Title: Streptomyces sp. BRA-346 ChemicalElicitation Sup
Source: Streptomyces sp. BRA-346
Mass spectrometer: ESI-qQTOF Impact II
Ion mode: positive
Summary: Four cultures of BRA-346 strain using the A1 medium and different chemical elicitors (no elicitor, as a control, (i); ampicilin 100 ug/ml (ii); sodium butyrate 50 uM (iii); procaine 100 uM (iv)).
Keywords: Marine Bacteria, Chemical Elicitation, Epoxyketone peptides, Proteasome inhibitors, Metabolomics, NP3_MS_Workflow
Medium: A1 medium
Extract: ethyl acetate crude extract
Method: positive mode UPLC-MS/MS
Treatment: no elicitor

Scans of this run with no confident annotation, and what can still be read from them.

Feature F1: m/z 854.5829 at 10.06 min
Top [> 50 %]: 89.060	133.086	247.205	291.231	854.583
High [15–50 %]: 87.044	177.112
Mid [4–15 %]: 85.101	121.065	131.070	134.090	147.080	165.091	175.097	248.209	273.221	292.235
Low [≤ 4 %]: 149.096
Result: [M+NH4]+ of C43H80O15; a weak lead is CCCCCCCCCc1ccc(OCCOCCOCCOCCOCCOCCOCCOCCOCCOCCOCCOCCOCCOCCO)cc1 or something close to it.
Possible structures for C43H80O15 [M+NH4]+ (probability): CCCCCCCCCc1ccc(OCCOCCOCCOCCOCCOCCOCCOCCOCCOCCOCCOCCOCCOCCO)cc1 0.41; CCCCCCC(C)(C)c1ccc(OCCOCCOCCOCCOCCOCCOCCOCCOCCOCCOCCOCCOCCOCCO)cc1 0.19; something else 0.40
Peak formulas, by exact mass: 854.583: C43H84NO15+ (precursor); 291.231: C19H31O2+; 273.221: C19H29O+; 247.205: C17H27O+; 177.112: C8H17O4+; 175.097: C8H15O4+; 165.091: C10H13O2+; 147.080: C10H11O+; 133.086: C6H13O3+; 131.070: C6H11O3+; 121.065: C8H9O+; 89.060: C4H9O2+; 87.044: C4H7O2+; 85.101: C6H13+

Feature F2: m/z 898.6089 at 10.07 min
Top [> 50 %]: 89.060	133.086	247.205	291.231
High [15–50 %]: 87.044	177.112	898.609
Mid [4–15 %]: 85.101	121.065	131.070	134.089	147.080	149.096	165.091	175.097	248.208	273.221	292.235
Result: [M+NH4]+ of C45H84O16; a weak lead is CCCCCCCCCc1ccc(OCCOCCOCCOCCOCCOCCOCCOCCOCCOCCOCCOCCOCCOCCOCCO)cc1 or something close to it.
Possible structures for C45H84O16 [M+NH4]+ (probability): CCCCCCCCCc1ccc(OCCOCCOCCOCCOCCOCCOCCOCCOCCOCCOCCOCCOCCOCCOCCO)cc1 0.39; CCC(C)CCC(CC)c1ccc(OCCOCCOCCOCCOCCOCCOCCOCCOCCOCCOCCOCCOCCOCCOCCO)cc1 0.04; something else 0.57
Peak formulas, by exact mass: 898.609: C45H88NO16+ (precursor); 291.231: C19H31O2+; 273.221: C19H29O+; 247.205: C17H27O+; 177.112: C8H17O4+; 175.097: C8H15O4+; 165.091: C10H13O2+; 149.096: C10H13O+; 147.080: C10H11O+; 133.086: C6H13O3+; 131.070: C6H11O3+; 121.065: C8H9O+; 89.060: C4H9O2+; 87.044: C4H7O2+; 85.101: C6H13+

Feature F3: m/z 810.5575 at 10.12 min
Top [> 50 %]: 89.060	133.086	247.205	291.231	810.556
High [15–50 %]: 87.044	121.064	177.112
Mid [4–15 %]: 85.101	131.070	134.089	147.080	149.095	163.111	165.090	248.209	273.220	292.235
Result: [M+NH4]+ of C41H76O14; a weak lead is CCCCCCCCCc1ccc(OCCOCCOCCOCCOCCOCCOCCOCCOCCOCCOCCOCCOCCO)cc1 or something close to it.
Possible structures for C41H76O14 [M+NH4]+ (probability): CCCCCCCCCc1ccc(OCCOCCOCCOCCOCCOCCOCCOCCOCCOCCOCCOCCOCCO)cc1 0.23; CCCCCCC(C)(C)c1ccc(OCCOCCOCCOCCOCCOCCOCCOCCOCCOCCOCCOCCOCCO)cc1 0.05; CCC(C)CCC(CC)c1ccc(OCCOCCOCCOCCOCCOCCOCCOCCOCCOCCOCCOCCOCCO)cc1 0.05; CCCCCC(C)(CC)c1ccc(OCCOCCOCCOCCOCCOCCOCCOCCOCCOCCOCCOCCOCCO)cc1 0.03; something else 0.64
Peak formulas, by exact mass: 810.556: C41H80NO14+ (precursor); 291.231: C19H31O2+; 273.220: C19H29O+; 247.205: C17H27O+; 177.112: C8H17O4+; 165.090: C10H13O2+; 163.111: C11H15O+; 149.095: C10H13O+; 147.080: C10H11O+; 133.086: C6H13O3+; 131.070: C6H11O3+; 121.064: C8H9O+; 89.060: C4H9O2+; 87.044: C4H7O2+; 85.101: C6H13+

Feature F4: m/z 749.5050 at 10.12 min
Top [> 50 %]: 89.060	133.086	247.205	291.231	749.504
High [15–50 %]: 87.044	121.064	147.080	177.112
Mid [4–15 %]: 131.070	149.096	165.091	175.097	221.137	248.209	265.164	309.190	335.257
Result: [M+H]+ of C39H72O13; a weak lead is CCCCCCCCCc1ccc(OCCOCCOCCOCCOCCOCCOCCOCCOCCOCCOCCOCCO)cc1 or something close to it.
Possible structures for C39H72O13 [M+H]+ (probability): CCCCCCCCCc1ccc(OCCOCCOCCOCCOCCOCCOCCOCCOCCOCCOCCOCCO)cc1 0.38; something else 0.62
Peak formulas, by exact mass: 749.504: C39H73O13+ (precursor); 309.190: C14H29O7+; 291.231: C19H31O2+; 265.164: C12H25O6+; 247.205: C17H27O+; 177.112: C8H17O4+; 175.097: C8H15O4+; 165.091: C10H13O2+; 149.096: C10H13O+; 147.080: C10H11O+; 133.086: C6H13O3+; 131.070: C6H11O3+; 121.064: C8H9O+; 89.060: C4H9O2+; 87.044: C4H7O2+

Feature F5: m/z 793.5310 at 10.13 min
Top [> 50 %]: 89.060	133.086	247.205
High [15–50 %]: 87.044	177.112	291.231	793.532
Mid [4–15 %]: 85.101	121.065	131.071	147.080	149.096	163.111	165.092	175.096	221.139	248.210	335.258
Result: [M+H]+ of C41H76O14; a weak lead is CCCCCCCCCc1ccc(OCCOCCOCCOCCOCCOCCOCCOCCOCCOCCOCCOCCOCCO)cc1 or something close to it.
Possible structures for C41H76O14 [M+H]+ (probability): CCCCCCCCCc1ccc(OCCOCCOCCOCCOCCOCCOCCOCCOCCOCCOCCOCCOCCO)cc1 0.31; CCC(C)CCC(CC)c1ccc(OCCOCCOCCOCCOCCOCCOCCOCCOCCOCCOCCOCCOCCO)cc1 0.05; CCCCCCC(C)(C)c1ccc(OCCOCCOCCOCCOCCOCCOCCOCCOCCOCCOCCOCCOCCO)cc1 0.03; something else 0.61
Peak formulas, by exact mass: 793.532: C41H77O14+ (precursor); 335.258: C21H35O3+; 291.231: C19H31O2+; 247.205: C17H27O+; 221.139: C10H21O5+; 177.112: C8H17O4+; 175.096: C8H15O4+; 165.092: C10H13O2+; 163.111: C11H15O+; 149.096: C10H13O+; 147.080: C10H11O+; 133.086: C6H13O3+; 131.071: C6H11O3+; 121.065: C8H9O+; 89.060: C4H9O2+; 87.044: C4H7O2+; 85.101: C6H13+

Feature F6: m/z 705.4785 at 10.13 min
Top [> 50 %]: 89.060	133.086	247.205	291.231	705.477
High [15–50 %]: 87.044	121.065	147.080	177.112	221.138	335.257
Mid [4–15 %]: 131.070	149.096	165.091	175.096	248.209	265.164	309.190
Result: [M+H]+ of C37H68O12; a weak lead is CCCCCCCCCc1ccc(OCCOCCOCCOCCOCCOCCOCCOCCOCCOCCOCCO)cc1 or something close to it.
Possible structures for C37H68O12 [M+H]+ (probability): CCCCCCCCCc1ccc(OCCOCCOCCOCCOCCOCCOCCOCCOCCOCCOCCO)cc1 0.38; CCCCCCC(C)(C)c1ccc(OCCOCCOCCOCCOCCOCCOCCOCCOCCOCCOCCO)cc1 0.04; CCC(C)CCC(CC)c1ccc(OCCOCCOCCOCCOCCOCCOCCOCCOCCOCCOCCO)cc1 0.03; something else 0.55
Peak formulas, by exact mass: 705.477: C37H69O12+ (precursor); 335.257: C21H35O3+; 309.190: C14H29O7+; 291.231: C19H31O2+; 265.164: C12H25O6+; 247.205: C17H27O+; 221.138: C10H21O5+; 177.112: C8H17O4+; 175.096: C8H15O4+; 165.091: C10H13O2+; 149.096: C10H13O+; 147.080: C10H11O+; 133.086: C6H13O3+; 131.070: C6H11O3+; 121.065: C8H9O+; 89.060: C4H9O2+; 87.044: C4H7O2+

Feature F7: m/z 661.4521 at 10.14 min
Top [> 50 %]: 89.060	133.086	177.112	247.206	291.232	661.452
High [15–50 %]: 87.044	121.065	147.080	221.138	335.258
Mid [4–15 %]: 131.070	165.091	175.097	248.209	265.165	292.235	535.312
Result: Tentative composition C35H65O11+.
Peak formulas, by exact mass: 661.452: C35H65O11+ (precursor); 535.312: C26H47O11+; 335.258: C21H35O3+; 291.232: C19H31O2+; 265.165: C12H25O6+; 247.206: C17H27O+; 221.138: C10H21O5+; 177.112: C8H17O4+; 175.097: C8H15O4+; 165.091: C10H13O2+; 147.080: C10H11O+; 133.086: C6H13O3+; 131.070: C6H11O3+; 121.065: C8H9O+; 89.060: C4H9O2+; 87.044: C4H7O2+

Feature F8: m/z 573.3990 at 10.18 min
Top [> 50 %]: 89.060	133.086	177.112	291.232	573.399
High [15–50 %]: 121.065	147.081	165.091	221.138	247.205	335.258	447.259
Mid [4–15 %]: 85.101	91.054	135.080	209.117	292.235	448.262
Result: [M+H]+ of C31H56O9; a weak lead is CCCCCCC(C)(C)c1ccc(OCCOCCOCCOCCOCCOCCOCCOCCO)cc1 or something close to it.
Possible structures for C31H56O9 [M+H]+ (probability): CCCCCCC(C)(C)c1ccc(OCCOCCOCCOCCOCCOCCOCCOCCO)cc1 0.18; CCCCCCCCCc1ccc(OCCOCCOCCOCCOCCOCCOCCOCCO)cc1 0.15; something else 0.67
Peak formulas, by exact mass: 573.399: C31H57O9+ (precursor); 447.259: C22H39O9+; 335.258: C21H35O3+; 291.232: C19H31O2+; 247.205: C17H27O+; 209.117: C12H17O3+; 165.091: C10H13O2+; 147.081: C10H11O+; 135.080: C9H11O+; 121.065: C8H9O+; 91.054: C7H7+; 85.101: C6H13+

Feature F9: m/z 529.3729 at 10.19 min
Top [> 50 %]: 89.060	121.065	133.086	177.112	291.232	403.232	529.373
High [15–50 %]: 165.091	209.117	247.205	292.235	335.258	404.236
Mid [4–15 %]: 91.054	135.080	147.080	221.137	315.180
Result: C29H53O8+; most likely C29H52O8 as [M+H]+. No structure assigned.
Possible structures for C29H52O8 [M+H]+ (probability): CCCCCCCCCc1ccc(OCCOCCOCCOCCOCCOCCOCCO)cc1 0.22; CCCCCCC(C)(C)c1ccc(OCCOCCOCCOCCOCCOCCOCCO)cc1 0.15; something else 0.63
Peak formulas, by exact mass: 529.373: C29H53O8+ (precursor); 403.232: C20H35O8+; 335.258: C21H35O3+; 315.180: C16H27O6+; 291.232: C19H31O2+; 247.205: C17H27O+; 209.117: C12H17O3+; 165.091: C10H13O2+; 147.080: C10H11O+; 135.080: C9H11O+; 121.065: C8H9O+; 91.054: C7H7+

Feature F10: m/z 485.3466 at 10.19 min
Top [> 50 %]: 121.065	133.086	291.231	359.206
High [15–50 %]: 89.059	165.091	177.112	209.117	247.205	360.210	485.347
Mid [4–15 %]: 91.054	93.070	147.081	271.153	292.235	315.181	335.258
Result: [M+H]+ of C27H48O7; a weak lead is CCCCCCCCCc1ccc(OCCOCCOCCOCCOCCOCCO)cc1 or something close to it.
Possible structures for C27H48O7 [M+H]+ (probability): CCCCCCCCCc1ccc(OCCOCCOCCOCCOCCOCCO)cc1 0.12; CCCCCCC(C)(C)c1ccc(OCCOCCOCCOCCOCCOCCO)cc1 0.12; something else 0.76
Peak formulas, by exact mass: 485.347: C27H49O7+ (precursor); 359.206: C18H31O7+; 335.258: C21H35O3+; 315.181: C16H27O6+; 291.231: C19H31O2+; 247.205: C17H27O+; 209.117: C12H17O3+; 165.091: C10H13O2+; 147.081: C10H11O+; 121.065: C8H9O+; 93.070: C7H9+; 91.054: C7H7+

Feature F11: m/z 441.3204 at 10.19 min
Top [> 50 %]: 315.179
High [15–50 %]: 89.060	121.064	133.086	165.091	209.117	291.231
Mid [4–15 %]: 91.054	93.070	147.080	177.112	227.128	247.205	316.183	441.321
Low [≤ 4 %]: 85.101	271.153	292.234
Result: [M+H]+ of C25H44O6; a weak lead is CCCCCCCCCc1ccc(OCCOCCOCCOCCOCCO)cc1 or something close to it. Class: Benzene and substituted derivatives.
Possible structures for C25H44O6 [M+H]+ (probability): CCCCCCC(C)(C)c1ccc(OCCOCCOCCOCCOCCO)cc1 0.23; CCCCCCCCCc1ccc(OCCOCCOCCOCCOCCO)cc1 0.22; something else 0.55
Peak formulas, by exact mass: 441.321: C25H45O6+ (precursor); 315.179: C16H27O6+; 291.231: C19H31O2+; 247.205: C17H27O+; 227.128: C12H19O4+; 209.117: C12H17O3+; 165.091: C10H13O2+; 147.080: C10H11O+; 121.064: C8H9O+; 93.070: C7H9+; 91.054: C7H7+

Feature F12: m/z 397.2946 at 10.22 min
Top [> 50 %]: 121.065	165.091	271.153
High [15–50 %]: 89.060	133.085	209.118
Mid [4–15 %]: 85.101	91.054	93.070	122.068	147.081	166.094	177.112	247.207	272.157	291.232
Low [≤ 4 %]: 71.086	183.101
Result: [M+H]+ of C23H40O5; a weak lead is nonoxynol 4, CCCCCCCCCc1ccc(OCCOCCOCCOCCO)cc1 or something close to it.
Possible structures for C23H40O5 [M+H]+ (probability): CCCCCCC(C)(C)c1ccc(OCCOCCOCCOCCO)cc1 0.25; nonoxynol 4, CCCCCCCCCc1ccc(OCCOCCOCCOCCO)cc1 0.19; something else 0.56
Peak formulas, by exact mass: 291.232: C19H31O2+; 271.153: C14H23O5+; 209.118: C12H17O3+; 165.091: C10H13O2+; 147.081: C10H11O+; 121.065: C8H9O+; 93.070: C7H9+; 91.054: C7H7+; 85.101: C6H13+

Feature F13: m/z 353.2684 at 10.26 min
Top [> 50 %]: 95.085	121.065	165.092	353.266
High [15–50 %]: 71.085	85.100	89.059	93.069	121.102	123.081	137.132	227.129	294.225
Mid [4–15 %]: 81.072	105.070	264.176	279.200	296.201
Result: Tentatively 2-[2-[2-(4-nonylphenoxy)ethoxy]ethoxy]ethanol, CCCCCCCCCc1ccc(OCCOCCOCCO)cc1 (C21H36O4, [M+H]+).
Possible structures for C21H36O4 [M+H]+ (probability): 2-[2-[2-(4-nonylphenoxy)ethoxy]ethoxy]ethanol, CCCCCCCCCc1ccc(OCCOCCOCCO)cc1 0.62; something else 0.38
Peak formulas, by exact mass: 353.266: C21H37O4+ (precursor); 227.129: C12H19O4+; 165.092: C10H13O2+; 137.132: C10H17+; 123.081: C8H11O+; 121.102: C9H13+; 121.065: C8H9O+; 105.070: C8H9+; 95.085: C7H11+; 93.069: C7H9+; 85.100: C6H13+; 71.085: C5H11+

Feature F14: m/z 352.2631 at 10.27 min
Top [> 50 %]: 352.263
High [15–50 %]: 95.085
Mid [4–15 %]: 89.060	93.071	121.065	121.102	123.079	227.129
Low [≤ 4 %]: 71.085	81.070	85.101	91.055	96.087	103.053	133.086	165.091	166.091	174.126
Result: Ion formula C24H34NO+; adduct and structure open. A better scan would help confirm this.
Peak formulas, by exact mass: 352.263: C24H34NO+ (precursor); 121.065: C8H9O+; 95.085: C7H11+; 93.071: C7H9+; 91.055: C7H7+; 85.101: C6H13+; 81.070: C6H9+; 71.085: C5H11+

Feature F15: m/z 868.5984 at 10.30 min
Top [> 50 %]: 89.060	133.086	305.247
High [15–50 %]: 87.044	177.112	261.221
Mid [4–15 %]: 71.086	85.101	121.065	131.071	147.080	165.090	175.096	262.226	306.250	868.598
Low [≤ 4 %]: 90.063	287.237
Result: Tentative composition C44H86NO15+.
Possible structures for C44H82O15 [M+NH4]+ (probability): CCCCCCCCCCc1ccc(OCCOCCOCCOCCOCCOCCOCCOCCOCCOCCOCCOCCOCCOCCO)cc1 (in silico) 0.22; something else 0.78
Peak formulas, by exact mass: 868.598: C44H86NO15+ (precursor); 305.247: C20H33O2+; 261.221: C18H29O+; 177.112: C8H17O4+; 175.096: C8H15O4+; 165.090: C10H13O2+; 147.080: C10H11O+; 133.086: C6H13O3+; 131.071: C6H11O3+; 121.065: C8H9O+; 89.060: C4H9O2+; 87.044: C4H7O2+; 85.101: C6H13+; 71.086: C5H11+

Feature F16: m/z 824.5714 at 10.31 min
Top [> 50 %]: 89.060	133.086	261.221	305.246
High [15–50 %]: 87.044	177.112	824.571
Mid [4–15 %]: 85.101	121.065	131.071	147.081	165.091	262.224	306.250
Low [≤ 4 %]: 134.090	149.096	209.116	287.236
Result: C42H82NO14+; most likely C42H78O14 as [M+NH4]+. No structure assigned.
Possible structures for C42H78O14 [M+NH4]+ (probability): CCCCCCCCCCc1ccc(OCCOCCOCCOCCOCCOCCOCCOCCOCCOCCOCCOCCOCCO)cc1 (in silico) 0.19; something else 0.81
Peak formulas, by exact mass: 824.571: C42H82NO14+ (precursor); 261.221: C18H29O+; 177.112: C8H17O4+; 165.091: C10H13O2+; 147.081: C10H11O+; 133.086: C6H13O3+; 131.071: C6H11O3+; 121.065: C8H9O+; 89.060: C4H9O2+; 87.044: C4H7O2+; 85.101: C6H13+

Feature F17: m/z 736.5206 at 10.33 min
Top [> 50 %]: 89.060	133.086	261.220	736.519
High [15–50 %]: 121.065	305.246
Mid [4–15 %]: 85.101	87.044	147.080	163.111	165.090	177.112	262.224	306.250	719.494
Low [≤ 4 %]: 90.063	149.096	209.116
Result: C38H74NO12+; most likely C38H70O12 as [M+NH4]+. No structure assigned.
Possible structures for C38H70O12 [M+NH4]+ (probability): CCCCCCCCCCc1ccc(OCCOCCOCCOCCOCCOCCOCCOCCOCCOCCOCCO)cc1 (in silico) 0.12; something else 0.88
Peak formulas, by exact mass: 736.519: C38H74NO12+ (precursor); 719.494: C38H71O12+ loss of NH3; 177.112: C8H17O4+; 165.090: C10H13O2+; 147.080: C10H11O+; 133.086: C6H13O3+; 121.065: C8H9O+; 89.060: C4H9O2+; 87.044: C4H7O2+; 85.101: C6H13+

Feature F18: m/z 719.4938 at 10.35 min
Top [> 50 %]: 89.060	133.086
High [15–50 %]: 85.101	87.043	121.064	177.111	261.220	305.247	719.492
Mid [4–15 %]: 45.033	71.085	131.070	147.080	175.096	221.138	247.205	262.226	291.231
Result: Tentative composition C38H71O12+.
Peak formulas, by exact mass: 719.492: C38H71O12+ (precursor); 305.247: C20H33O2+; 247.205: C17H27O+; 221.138: C10H21O5+; 177.111: C8H17O4+; 175.096: C8H15O4+; 147.080: C10H11O+; 133.086: C6H13O3+; 131.070: C6H11O3+; 121.064: C8H9O+; 89.060: C4H9O2+; 87.043: C4H7O2+; 85.101: C6H13+; 71.085: C5H11+; 45.033: C2H5O+

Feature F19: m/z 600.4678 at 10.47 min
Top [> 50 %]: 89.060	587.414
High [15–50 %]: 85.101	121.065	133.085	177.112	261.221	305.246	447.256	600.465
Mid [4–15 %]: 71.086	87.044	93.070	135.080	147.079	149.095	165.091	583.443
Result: Ion formula C30H66NO10+; adduct and structure open.
Peak formulas, by exact mass: 600.465: C30H66NO10+ (precursor); 583.443: C30H63O10+ loss of NH3; 261.221: C18H29O+; 177.112: C8H17O4+; 165.091: C10H13O2+; 149.095: C10H13O+; 147.079: C10H11O+; 135.080: C9H11O+; 133.085: C6H13O3+; 121.065: C8H9O+; 93.070: C7H9+; 89.060: C4H9O2+; 87.044: C4H7O2+; 85.101: C6H13+; 71.086: C5H11+

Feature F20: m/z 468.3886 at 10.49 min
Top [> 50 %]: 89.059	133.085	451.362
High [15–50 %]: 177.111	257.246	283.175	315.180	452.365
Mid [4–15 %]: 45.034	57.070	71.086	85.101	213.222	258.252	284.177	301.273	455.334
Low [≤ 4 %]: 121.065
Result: [M+NH4]+ of C24H50O7; a weak lead is Hexaethylene glycol monododecyl ether, CCCCCCCCCCCCOCCOCCOCCOCCOCCOCCO or something close to it.
Possible structures for C24H50O7 [M+NH4]+ (probability): Hexaethylene glycol monododecyl ether, CCCCCCCCCCCCOCCOCCOCCOCCOCCOCCO 0.69; something else 0.31
Peak formulas, by exact mass: 451.362: C24H51O7+ loss of NH3; 283.175: C12H27O7+; 213.222: C14H29O+; 85.101: C6H13+; 71.086: C5H11+; 57.070: C4H9+; 45.034: C2H5O+

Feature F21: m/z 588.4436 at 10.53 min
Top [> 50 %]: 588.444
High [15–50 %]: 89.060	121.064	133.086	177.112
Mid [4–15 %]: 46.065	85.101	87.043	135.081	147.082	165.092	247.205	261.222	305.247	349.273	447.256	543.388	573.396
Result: By mass alone: 135.081 C9H11O+, 133.086 C6H13O3+, 121.064 C8H9O+, 89.060 C4H9O2+, 85.101 C6H13+, 46.065 C2H8N+. Commonly read as 133.086 (polyethylene glycol unit), 89.060 (polyethylene glycol unit), though other structures fit.

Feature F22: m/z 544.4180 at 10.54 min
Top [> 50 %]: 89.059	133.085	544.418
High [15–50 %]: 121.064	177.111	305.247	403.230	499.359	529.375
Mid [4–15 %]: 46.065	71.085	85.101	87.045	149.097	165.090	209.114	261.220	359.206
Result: Tentative composition C30H58NO7+. This spectrum alone may not be enough to confirm it.
Peak formulas, by exact mass: 544.418: C30H58NO7+ (precursor); 359.206: C18H31O7+; 149.097: C10H13O+; 121.064: C8H9O+; 87.045: C4H7O2+; 85.101: C6H13+; 71.085: C5H11+

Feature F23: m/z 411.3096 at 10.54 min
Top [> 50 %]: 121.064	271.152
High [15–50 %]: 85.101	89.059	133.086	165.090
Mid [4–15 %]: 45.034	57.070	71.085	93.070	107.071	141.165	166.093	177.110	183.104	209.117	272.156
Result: C24H43O5+; most likely C24H42O5 as [M+H]+. No structure assigned.
Peak formulas, by exact mass: 209.117: C12H17O3+; 165.090: C10H13O2+; 121.064: C8H9O+; 93.070: C7H9+; 85.101: C6H13+; 71.085: C5H11+; 57.070: C4H9+; 45.034: C2H5O+

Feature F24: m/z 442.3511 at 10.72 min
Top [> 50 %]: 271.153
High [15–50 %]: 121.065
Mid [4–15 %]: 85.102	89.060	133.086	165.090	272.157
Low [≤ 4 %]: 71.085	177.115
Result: C25H48NO5+; most likely C25H44O5 as [M+NH4]+. No structure assigned.

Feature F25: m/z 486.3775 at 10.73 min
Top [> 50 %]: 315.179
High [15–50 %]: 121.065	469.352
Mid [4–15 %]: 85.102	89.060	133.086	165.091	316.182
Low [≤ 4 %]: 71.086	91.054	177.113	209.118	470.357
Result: C27H52NO6+; most likely C27H48O6 as [M+NH4]+. No structure assigned.
